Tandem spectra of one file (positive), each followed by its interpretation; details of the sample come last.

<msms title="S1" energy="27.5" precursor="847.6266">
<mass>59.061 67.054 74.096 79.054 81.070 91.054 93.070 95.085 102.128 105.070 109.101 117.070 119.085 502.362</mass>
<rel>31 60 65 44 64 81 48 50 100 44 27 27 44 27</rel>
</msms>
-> Low-mass fragments fit 119.085 C9H11+, 117.070 C9H9+, 109.101 C8H13+, 105.070 C8H9+, 102.128 C6H16N+, 95.085 C7H11+, 93.070 C7H9+, 91.054 C7H7+, 81.070 C6H9+, 79.054 C6H7+, 74.096 C4H12N+, 67.054 C5H7+, 59.061 C2H7N2+. Formula: undetermined. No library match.

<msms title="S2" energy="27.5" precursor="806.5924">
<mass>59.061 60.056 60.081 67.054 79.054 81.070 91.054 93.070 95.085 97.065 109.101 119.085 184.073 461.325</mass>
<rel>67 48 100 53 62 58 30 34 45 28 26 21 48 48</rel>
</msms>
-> Low-mass fragments fit 119.085 C9H11+, 109.101 C8H13+, 97.065 C6H9O+, 95.085 C7H11+, 93.070 C7H9+, 91.054 C7H7+, 81.070 C6H9+, 79.054 C6H7+, 67.054 C5H7+, 60.081 C3H10N+, 59.061 C2H7N2+. Formula: undetermined. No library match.

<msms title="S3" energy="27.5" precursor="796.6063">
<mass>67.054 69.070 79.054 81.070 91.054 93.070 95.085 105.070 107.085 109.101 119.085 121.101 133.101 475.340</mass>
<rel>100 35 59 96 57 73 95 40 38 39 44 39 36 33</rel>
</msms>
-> Low-mass fragments fit 133.101 C10H13+, 119.085 C9H11+, 109.101 C8H13+, 107.085 C8H11+, 105.070 C8H9+, 95.085 C7H11+, 93.070 C7H9+, 91.054 C7H7+, 81.070 C6H9+, 79.054 C6H7+, 69.070 C5H9+, 67.054 C5H7+. Formula: undetermined. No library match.
